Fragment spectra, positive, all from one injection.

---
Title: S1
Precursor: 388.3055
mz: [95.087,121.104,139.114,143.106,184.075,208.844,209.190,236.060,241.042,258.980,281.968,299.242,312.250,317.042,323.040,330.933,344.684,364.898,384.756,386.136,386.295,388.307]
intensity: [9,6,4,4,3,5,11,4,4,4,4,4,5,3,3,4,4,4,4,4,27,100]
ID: Ion formula probably C21H42NO5+. This scan alone may not settle the call. Retention time: 6.4 min.

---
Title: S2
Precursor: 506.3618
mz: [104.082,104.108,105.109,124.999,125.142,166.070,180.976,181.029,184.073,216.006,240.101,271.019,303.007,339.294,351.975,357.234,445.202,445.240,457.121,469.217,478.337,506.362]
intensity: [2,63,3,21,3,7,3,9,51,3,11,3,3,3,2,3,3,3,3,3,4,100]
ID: Probably LPC O-18:2, C26H52NO6P, as [M+H]+. Retention time: 8.7 min.
Peaks: m/z 104.108 C5H14NO+; m/z 184.073 C5H15NO4P+; m/z 240.101 C8H19NO5P+; m/z 506.362 precursor

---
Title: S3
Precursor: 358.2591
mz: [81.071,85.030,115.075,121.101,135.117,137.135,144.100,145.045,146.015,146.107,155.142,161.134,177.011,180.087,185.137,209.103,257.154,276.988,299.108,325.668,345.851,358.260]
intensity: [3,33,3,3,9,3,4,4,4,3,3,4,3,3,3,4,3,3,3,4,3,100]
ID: Ion formula probably C19H36NO5+. This scan alone may not settle the call. Retention time: 5.7 min.
Peaks: m/z 81.071 C6H9+; m/z 85.030 C4H5O2+; m/z 135.117 C10H15+; m/z 161.134 C12H17+ loss of C7H19NO5; m/z 180.087 C6H14NO5+ loss of C13H22; m/z 358.260 precursor

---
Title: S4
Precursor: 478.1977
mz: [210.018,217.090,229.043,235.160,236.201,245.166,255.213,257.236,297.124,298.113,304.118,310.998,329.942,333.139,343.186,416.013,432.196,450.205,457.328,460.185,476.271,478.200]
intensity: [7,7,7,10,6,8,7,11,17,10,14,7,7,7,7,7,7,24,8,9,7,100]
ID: Ion formula probably C26H28N3O6+. Retention time: 6.8 min.

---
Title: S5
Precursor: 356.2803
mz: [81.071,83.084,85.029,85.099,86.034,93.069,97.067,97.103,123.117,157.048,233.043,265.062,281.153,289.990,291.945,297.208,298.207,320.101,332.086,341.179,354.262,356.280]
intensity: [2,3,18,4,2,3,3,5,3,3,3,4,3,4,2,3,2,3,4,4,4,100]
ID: The ion is C20H38NO4+. Retention time: 6.9 min.

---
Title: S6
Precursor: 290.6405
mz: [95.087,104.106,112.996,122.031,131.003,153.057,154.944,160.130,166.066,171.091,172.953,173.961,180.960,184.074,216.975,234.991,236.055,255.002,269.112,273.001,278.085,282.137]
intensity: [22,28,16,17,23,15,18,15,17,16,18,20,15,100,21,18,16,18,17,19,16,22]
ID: No annotation. Retention time: 7.6 min.

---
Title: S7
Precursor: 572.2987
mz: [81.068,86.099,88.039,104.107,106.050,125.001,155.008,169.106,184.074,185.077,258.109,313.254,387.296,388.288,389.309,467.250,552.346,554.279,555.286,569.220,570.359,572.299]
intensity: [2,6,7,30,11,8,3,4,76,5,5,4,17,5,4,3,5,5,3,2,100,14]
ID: Low-mass fragments fit 106.050 C3H8NO3+, 104.107 C5H14NO+, 88.039 C3H6NO2+. Possible markers: 104.107 (choline). Retention time: 8.3 min.

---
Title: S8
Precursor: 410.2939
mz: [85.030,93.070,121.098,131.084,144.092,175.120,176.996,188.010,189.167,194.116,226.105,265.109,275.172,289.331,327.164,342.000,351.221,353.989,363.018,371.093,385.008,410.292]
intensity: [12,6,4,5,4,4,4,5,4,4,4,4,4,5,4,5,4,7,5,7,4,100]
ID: Neutral losses: C3H9N to 351.221. Low-mass fragments fit 93.070 C7H9+. Retention time: 6.5 min.

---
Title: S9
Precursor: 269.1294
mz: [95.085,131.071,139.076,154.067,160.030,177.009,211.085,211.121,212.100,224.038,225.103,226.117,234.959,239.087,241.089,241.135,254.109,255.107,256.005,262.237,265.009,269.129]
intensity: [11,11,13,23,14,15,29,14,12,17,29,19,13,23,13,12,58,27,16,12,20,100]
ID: Neutral losses: CO to 241.135. Retention time: 6.8 min.

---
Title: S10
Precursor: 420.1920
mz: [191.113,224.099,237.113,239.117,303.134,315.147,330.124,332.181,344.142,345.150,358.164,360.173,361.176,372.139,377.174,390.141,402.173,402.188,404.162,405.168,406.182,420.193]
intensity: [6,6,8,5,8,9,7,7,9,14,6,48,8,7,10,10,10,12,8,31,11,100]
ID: Ion formula probably C24H26N3O4+. Retention time: 7.1 min.

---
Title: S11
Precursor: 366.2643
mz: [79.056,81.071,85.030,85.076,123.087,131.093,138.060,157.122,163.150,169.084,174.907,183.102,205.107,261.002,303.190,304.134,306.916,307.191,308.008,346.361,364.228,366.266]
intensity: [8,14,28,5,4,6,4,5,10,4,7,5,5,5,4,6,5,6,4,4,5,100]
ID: Ion formula probably C21H36NO4+. Retention time: 6.5 min.

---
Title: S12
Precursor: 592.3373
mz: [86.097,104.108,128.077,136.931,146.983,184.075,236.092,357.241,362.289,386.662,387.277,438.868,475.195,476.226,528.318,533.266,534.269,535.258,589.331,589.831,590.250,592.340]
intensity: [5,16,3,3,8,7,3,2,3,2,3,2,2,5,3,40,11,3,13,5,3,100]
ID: Probably LPC 22:5, C30H52NO7P, as [M+Na]+. Retention time: 8.2 min.
Peaks: m/z 86.097 C5H12N+; m/z 104.108 C5H14NO+; m/z 146.983 C2H5NaO4P+; m/z 236.092 C12H14NO4+; m/z 533.266 C27H43NaO7P+ loss of C3H9N; m/z 592.340 precursor

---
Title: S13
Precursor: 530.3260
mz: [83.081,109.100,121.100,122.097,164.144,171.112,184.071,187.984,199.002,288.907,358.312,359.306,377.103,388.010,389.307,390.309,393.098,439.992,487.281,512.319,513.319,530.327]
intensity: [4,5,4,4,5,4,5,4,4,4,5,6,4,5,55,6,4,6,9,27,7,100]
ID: Ion formula probably C27H49NO7P+. Retention time: 8.5 min.
Peaks: m/z 122.097 C8H12N+; m/z 164.144 C11H18N+; m/z 199.002 C4H8O7P+; m/z 358.312 C24H40NO+ loss of C3H9O6P; m/z 389.307 C25H41O3+ loss of C2H8NO4P; m/z 530.327 precursor

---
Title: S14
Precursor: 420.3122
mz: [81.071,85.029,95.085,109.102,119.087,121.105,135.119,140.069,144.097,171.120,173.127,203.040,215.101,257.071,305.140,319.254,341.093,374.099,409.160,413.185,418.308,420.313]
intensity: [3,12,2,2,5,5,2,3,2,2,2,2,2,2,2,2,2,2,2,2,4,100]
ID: Ion formula probably C25H42NO4+. Retention time: 7.5 min.

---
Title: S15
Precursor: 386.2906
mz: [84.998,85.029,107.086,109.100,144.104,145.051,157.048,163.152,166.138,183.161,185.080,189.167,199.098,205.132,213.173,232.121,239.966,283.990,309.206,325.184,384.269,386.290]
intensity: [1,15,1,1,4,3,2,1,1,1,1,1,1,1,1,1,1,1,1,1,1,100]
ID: Ion formula probably C21H40NO5+. Retention time: 6.6 min.
Peaks: m/z 85.029 C4H5O2+; m/z 107.086 C8H11+; m/z 145.051 C6H9O4+; m/z 199.098 C10H15O4+ loss of C11H25NO; m/z 309.206 C18H29O4+ loss of C3H11NO; m/z 386.290 precursor

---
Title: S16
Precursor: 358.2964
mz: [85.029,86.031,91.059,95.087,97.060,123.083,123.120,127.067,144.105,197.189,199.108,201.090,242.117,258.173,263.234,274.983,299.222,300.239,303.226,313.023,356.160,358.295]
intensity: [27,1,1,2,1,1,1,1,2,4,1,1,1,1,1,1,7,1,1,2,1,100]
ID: Ion formula probably C20H40NO4+. Retention time: 7.4 min.
Peaks: m/z 85.029 C4H5O2+; m/z 95.087 C7H11+; m/z 358.295 precursor

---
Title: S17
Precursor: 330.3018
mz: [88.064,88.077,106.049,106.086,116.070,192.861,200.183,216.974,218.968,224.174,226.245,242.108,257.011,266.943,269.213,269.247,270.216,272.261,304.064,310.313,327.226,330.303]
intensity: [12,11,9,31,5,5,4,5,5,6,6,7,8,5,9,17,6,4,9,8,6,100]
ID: Low-mass fragments fit 106.086 C4H12NO2+. Retention time: 8.6 min.

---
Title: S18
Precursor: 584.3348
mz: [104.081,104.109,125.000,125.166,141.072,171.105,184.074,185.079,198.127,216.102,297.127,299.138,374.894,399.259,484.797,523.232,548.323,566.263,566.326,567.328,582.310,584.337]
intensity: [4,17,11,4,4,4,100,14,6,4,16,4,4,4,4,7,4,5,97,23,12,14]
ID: C30H51NO8P+; most likely C30H50NO8P as [M+H]+. No structure assigned. Retention time: 6.7 min.
Peaks: m/z 125.000 C2H6O4P+; m/z 184.074 C5H15NO4P+; m/z 198.127 C7H21NO3P+; m/z 216.102 C13H14NO2+; m/z 297.127 C15H22O4P+; m/z 566.326 C30H49NO7P+ loss of H2O; m/z 584.337 precursor

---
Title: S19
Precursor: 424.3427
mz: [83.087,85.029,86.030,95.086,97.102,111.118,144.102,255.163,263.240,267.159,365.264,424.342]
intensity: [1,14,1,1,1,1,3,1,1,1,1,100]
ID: The ion is C25H46NO4+. This scan alone may not settle the call. Retention time: 8.2 min.
Peaks: m/z 83.087 C6H11+; m/z 85.029 C4H5O2+; m/z 97.102 C7H13+; m/z 424.342 precursor

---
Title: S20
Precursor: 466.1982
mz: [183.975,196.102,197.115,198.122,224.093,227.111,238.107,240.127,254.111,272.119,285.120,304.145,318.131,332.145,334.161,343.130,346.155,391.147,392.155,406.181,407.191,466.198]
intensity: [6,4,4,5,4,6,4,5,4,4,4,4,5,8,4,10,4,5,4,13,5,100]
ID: Ion formula probably C25H28N3O6+. Retention time: 5.9 min.

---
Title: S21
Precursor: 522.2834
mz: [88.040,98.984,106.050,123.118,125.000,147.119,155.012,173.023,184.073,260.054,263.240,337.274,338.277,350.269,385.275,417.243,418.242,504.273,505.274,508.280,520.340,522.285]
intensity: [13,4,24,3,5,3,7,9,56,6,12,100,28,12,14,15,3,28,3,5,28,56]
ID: The ion is C24H45NO9P+. Class: Glycerophospholipids. Retention time: 7.9 min.
Peaks: m/z 88.040 C3H6NO2+; m/z 106.050 C3H8NO3+; m/z 125.000 C2H6O4P+; m/z 155.012 C3H8O5P+; m/z 184.073 C5H15NO4P+; m/z 260.054 C6H15NO8P+; m/z 350.269 C21H36NO3+ loss of C3H9O6P; m/z 385.275 C18H42O6P+ loss of C6H3NO3; m/z 417.243 C21H38O6P+ loss of C3H7NO3; m/z 504.273 C24H43NO8P+ loss of H2O; m/z 522.285 precursor

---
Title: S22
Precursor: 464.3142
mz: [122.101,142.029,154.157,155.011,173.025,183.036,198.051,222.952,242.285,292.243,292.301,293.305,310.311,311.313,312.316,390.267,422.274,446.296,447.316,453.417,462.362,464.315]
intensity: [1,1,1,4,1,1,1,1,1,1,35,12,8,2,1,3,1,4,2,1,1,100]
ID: Tentatively the lipid LPE O-18:2 (C23H46NO6P, [M+H]+). This scan alone may not settle the call. Retention time: 8.6 min.
Peaks: m/z 155.011 C3H8O5P+; m/z 292.301 C20H38N+ loss of C3H9O6P; m/z 310.311 C20H40NO+ loss of C3H7O5P; m/z 464.315 precursor

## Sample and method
Organism: Mus musculus
Mass spectrometer: Bruker impact HD (Q-TOF)
This injection: material: placenta; time: embryonic day 17.5
Data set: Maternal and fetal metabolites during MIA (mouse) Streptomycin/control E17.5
